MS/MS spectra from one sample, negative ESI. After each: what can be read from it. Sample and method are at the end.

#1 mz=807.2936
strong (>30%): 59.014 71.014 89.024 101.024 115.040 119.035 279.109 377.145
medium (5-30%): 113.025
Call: Ion formula probably C35H51O21-. CE 27.5.
Fragment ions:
  377.145 = C16H25O10-
  279.109 = C11H19O8-
  119.035 = C4H7O4-
  115.040 = C5H7O3-
  113.025 = C5H5O3-
  101.024 = C4H5O3-
  89.024 = C3H5O3-
  71.014 = C3H3O2-
  59.014 = C2H3O2-

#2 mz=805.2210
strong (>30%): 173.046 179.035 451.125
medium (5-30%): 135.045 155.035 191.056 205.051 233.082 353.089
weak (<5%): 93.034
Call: C37H41O20-; most likely C37H42O20 as [M-H]-. No structure assigned. CE 27.5.
Fragment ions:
  451.125 = C21H23O11-
  353.089 = C16H17O9-
  233.082 = C13H13O4-
  205.051 = C11H9O4-
  191.056 = C7H11O6-
  179.035 = C9H7O4-
  173.046 = C7H9O5-
  155.035 = C7H7O4-
  135.045 = C8H7O2-
  93.034 = C6H5O-

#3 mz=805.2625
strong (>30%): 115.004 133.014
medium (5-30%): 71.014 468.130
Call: Small ions: 115.004 C4H3O4-, 71.014 C3H3O2-. CE 27.5.

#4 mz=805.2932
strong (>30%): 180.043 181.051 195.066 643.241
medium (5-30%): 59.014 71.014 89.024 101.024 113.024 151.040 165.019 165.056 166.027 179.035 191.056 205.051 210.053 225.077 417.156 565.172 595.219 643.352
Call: Tentatively COc1cc(C(O)C(CO)Oc2c(OC)cc(C3OCC4C(c5cc(OC)c(OC6OC(CO)C(O)C(O)C6O)c(OC)c5)OCC34)cc2OC)cc(OC)c1O or a related isomer (C39H50O18, [M-H]-). Likely class: Lignan glycosides. CE 27.5.
Fragment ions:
  643.241 = C33H39O13-
  595.219 = C32H35O11-
  565.172 = C30H29O11-
  417.156 = C22H25O8-
  225.077 = C11H13O5-
  210.053 = C10H10O5-•
  205.051 = C11H9O4-
  195.066 = C10H11O4-
  191.056 = C7H11O6-
  181.051 = C9H9O4-
  180.043 = C9H8O4-•
  179.035 = C9H7O4-
  166.027 = C8H6O4-•
  165.056 = C9H9O3-
  165.019 = C8H5O4-
  151.040 = C8H7O3-
  113.024 = C5H5O3-
  101.024 = C4H5O3-
  89.024 = C3H5O3-
  71.014 = C3H3O2-
  59.014 = C2H3O2-

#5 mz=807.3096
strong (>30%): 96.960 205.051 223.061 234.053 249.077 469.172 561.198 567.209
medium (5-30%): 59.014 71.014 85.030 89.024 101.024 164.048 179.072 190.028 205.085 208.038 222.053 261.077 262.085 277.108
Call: Small ions: 101.024 C4H5O3-, 89.024 C3H5O3-, 85.030 C4H5O2-, 71.014 C3H3O2-, 59.014 C2H3O2-. CE 27.5.

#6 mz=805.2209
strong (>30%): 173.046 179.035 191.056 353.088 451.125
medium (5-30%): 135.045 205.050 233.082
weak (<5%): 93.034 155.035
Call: Ion formula probably C37H41O20-. CE 27.5.
Fragment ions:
  451.125 = C21H23O11-
  353.088 = C16H17O9-
  233.082 = C13H13O4-
  205.050 = C11H9O4-
  191.056 = C7H11O6-
  179.035 = C9H7O4-
  173.046 = C7H9O5-
  155.035 = C7H7O4-
  135.045 = C8H7O2-
  93.034 = C6H5O-

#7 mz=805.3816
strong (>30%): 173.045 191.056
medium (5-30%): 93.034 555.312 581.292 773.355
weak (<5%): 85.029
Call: Neutral losses: CH4O to 773.355. Small ions: 93.034 C6H5O-. CE 27.5.

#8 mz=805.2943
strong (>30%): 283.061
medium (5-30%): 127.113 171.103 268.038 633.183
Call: Ion formula probably C39H49O18-. CE 27.5.
Fragment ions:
  633.183 = C30H33O15-
  283.061 = C16H11O5-
  268.038 = C15H8O5-•
  171.103 = C9H15O3-
  127.113 = C8H15O-

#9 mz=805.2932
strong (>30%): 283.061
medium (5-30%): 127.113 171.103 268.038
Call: Ion formula probably C39H49O18-. CE 27.5.
Fragment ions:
  283.061 = C16H11O5-
  268.038 = C15H8O5-•
  171.103 = C9H15O3-
  127.113 = C8H15O-

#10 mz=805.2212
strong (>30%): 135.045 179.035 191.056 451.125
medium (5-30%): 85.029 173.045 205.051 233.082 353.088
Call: Ion formula probably C37H41O20-. CE 27.5.
Fragment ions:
  451.125 = C21H23O11-
  353.088 = C16H17O9-
  233.082 = C13H13O4-
  205.051 = C11H9O4-
  191.056 = C7H11O6-
  179.035 = C9H7O4-
  173.045 = C7H9O5-
  135.045 = C8H7O2-
  85.029 = C4H5O2-

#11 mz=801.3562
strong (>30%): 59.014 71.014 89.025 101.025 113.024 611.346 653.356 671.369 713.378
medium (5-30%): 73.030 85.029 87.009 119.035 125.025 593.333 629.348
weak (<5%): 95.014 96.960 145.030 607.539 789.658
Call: Ion formula probably C38H57O18-. CE 27.5.
Fragment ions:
  713.378 = C36H57O14- (C2O4 lost)
  653.356 = C34H53O12-
  611.346 = C32H51O11-
  593.333 = C32H49O10-
  145.030 = C9H5O2-
  125.025 = C6H5O3-
  119.035 = C4H7O4-
  113.024 = C5H5O3-
  101.025 = C4H5O3-
  95.014 = C5H3O2-
  89.025 = C3H5O3-
  87.009 = C3H3O3-
  85.029 = C4H5O2-
  73.030 = C3H5O2-
  71.014 = C3H3O2-
  59.014 = C2H3O2-

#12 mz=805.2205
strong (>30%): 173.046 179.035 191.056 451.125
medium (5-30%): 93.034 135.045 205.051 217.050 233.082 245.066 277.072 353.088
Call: C37H41O20-; most likely C37H42O20 as [M-H]-. No structure assigned. CE 27.5.
Fragment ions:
  451.125 = C21H23O11-
  353.088 = C16H17O9-
  277.072 = C14H13O6-
  245.066 = C10H13O7-
  233.082 = C13H13O4-
  217.050 = C12H9O4-
  205.051 = C11H9O4-
  191.056 = C7H11O6-
  179.035 = C9H7O4-
  173.046 = C7H9O5-
  135.045 = C8H7O2-
  93.034 = C6H5O-

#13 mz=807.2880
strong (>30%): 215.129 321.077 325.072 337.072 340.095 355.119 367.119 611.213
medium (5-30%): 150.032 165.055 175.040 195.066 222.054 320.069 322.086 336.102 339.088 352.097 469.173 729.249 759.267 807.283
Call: C42H47O16-; most likely C42H48O16 as [M-H]-. No structure assigned. Likely class: 2-arylbenzofuran flavonoids. CE 27.5.
Fragment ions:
  807.283 = C42H47O16- precursor
  759.267 = C41H43O14- (CH4O2 lost)
  611.213 = C32H35O12-
  469.173 = C22H29O11-
  367.119 = C21H19O6-
  355.119 = C20H19O6-
  352.097 = C20H16O6-•
  340.095 = C19H16O6-•
  339.088 = C19H15O6-
  337.072 = C19H13O6-
  325.072 = C18H13O6-
  322.086 = C19H14O5-•
  321.077 = C19H13O5-
  320.069 = C19H12O5-•
  222.054 = C11H10O5-•
  215.129 = C11H19O4-
  195.066 = C10H11O4-
  175.040 = C10H7O3-
  165.055 = C9H9O3-
  150.032 = C8H6O3-•

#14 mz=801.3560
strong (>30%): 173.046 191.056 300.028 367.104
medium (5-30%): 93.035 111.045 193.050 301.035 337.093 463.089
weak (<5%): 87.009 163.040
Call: Small ions: 111.045 C6H7O2-, 93.035 C6H5O-. CE 27.5.

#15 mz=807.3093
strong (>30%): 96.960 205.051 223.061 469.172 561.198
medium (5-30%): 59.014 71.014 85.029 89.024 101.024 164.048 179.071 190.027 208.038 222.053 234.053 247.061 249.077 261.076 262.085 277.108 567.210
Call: Small ions: 101.024 C4H5O3-, 89.024 C3H5O3-, 85.029 C4H5O2-, 71.014 C3H3O2-, 59.014 C2H3O2-. CE 27.5.

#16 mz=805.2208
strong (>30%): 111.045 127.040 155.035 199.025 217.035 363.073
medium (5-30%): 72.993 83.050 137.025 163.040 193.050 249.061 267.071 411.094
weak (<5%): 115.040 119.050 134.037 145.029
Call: Ion formula probably C37H41O20-. CE 27.5.
Fragment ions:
  411.094 = C18H19O11-
  363.073 = C17H15O9-
  249.061 = C9H13O8-
  217.035 = C8H9O7-
  199.025 = C8H7O6-
  193.050 = C10H9O4-
  163.040 = C9H7O3-
  155.035 = C7H7O4-
  145.029 = C9H5O2-
  137.025 = C7H5O3-
  127.040 = C6H7O3-
  119.050 = C8H7O-
  115.040 = C5H7O3-
  111.045 = C6H7O2-
  83.050 = C5H7O-
  72.993 = C2HO3-

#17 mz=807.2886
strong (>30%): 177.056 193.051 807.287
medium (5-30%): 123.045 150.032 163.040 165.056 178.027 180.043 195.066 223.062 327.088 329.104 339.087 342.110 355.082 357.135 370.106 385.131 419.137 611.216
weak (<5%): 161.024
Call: Ion formula probably C42H47O16-. CE 27.5.
Fragment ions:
  807.287 = C42H47O16- precursor
  611.216 = C32H35O12-
  419.137 = C21H23O9-
  385.131 = C21H21O7-
  370.106 = C20H18O7-•
  357.135 = C20H21O6-
  355.082 = C19H15O7-
  342.110 = C19H18O6-•
  339.087 = C19H15O6-
  329.104 = C18H17O6-
  327.088 = C18H15O6-
  223.062 = C11H11O5-
  195.066 = C10H11O4-
  193.051 = C10H9O4-
  180.043 = C9H8O4-•
  178.027 = C9H6O4-•
  177.056 = C10H9O3-
  165.056 = C9H9O3-
  163.040 = C9H7O3-
  161.024 = C9H5O3-
  150.032 = C8H6O3-•
  123.045 = C7H7O2-

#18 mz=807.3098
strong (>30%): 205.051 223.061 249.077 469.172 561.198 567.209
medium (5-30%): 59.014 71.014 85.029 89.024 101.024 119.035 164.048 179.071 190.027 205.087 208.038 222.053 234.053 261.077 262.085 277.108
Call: Small ions: 119.035 C4H7O4-, 101.024 C4H5O3-, 89.024 C3H5O3-, 85.029 C4H5O2-, 71.014 C3H3O2-, 59.014 C2H3O2-. CE 27.5.

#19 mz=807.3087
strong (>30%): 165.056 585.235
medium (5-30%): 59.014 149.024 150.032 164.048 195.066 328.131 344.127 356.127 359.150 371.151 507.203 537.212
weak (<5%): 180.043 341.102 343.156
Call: Ion formula probably C39H51O18-. CE 27.5.
Fragment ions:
  585.235 = C31H37O11-
  537.212 = C30H33O9-
  507.203 = C29H31O8-
  371.151 = C21H23O6-
  359.150 = C20H23O6-
  343.156 = C20H23O5-
  341.102 = C19H17O6-
  195.066 = C10H11O4-
  165.056 = C9H9O3-
  150.032 = C8H6O3-•
  149.024 = C8H5O3-
  59.014 = C2H3O2-

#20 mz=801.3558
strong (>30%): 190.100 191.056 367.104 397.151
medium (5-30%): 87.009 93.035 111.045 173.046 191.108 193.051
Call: Small ions: 173.046 C7H9O5-, 111.045 C6H7O2-, 93.035 C6H5O-, 87.009 C3H3O3-. CE 27.5.

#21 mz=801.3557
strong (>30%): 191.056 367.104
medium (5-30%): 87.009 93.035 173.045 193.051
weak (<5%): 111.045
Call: Small ions: 93.035 C6H5O-, 87.009 C3H3O3-. CE 27.5.

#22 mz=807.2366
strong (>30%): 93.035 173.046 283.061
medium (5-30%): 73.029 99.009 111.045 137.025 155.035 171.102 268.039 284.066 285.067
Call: C37H43O20-; most likely C37H44O20 as [M-H]-. No structure assigned. CE 27.5.
Fragment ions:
  283.061 = C16H11O5-
  268.039 = C15H8O5-•
  173.046 = C7H9O5-
  171.102 = C9H15O3-
  155.035 = C7H7O4-
  137.025 = C7H5O3-
  111.045 = C6H7O2-
  99.009 = C4H3O3-
  93.035 = C6H5O-
  73.029 = C3H5O2-

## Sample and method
Study organism: Coptis chinensis
Instrument: Q Exactive
Title: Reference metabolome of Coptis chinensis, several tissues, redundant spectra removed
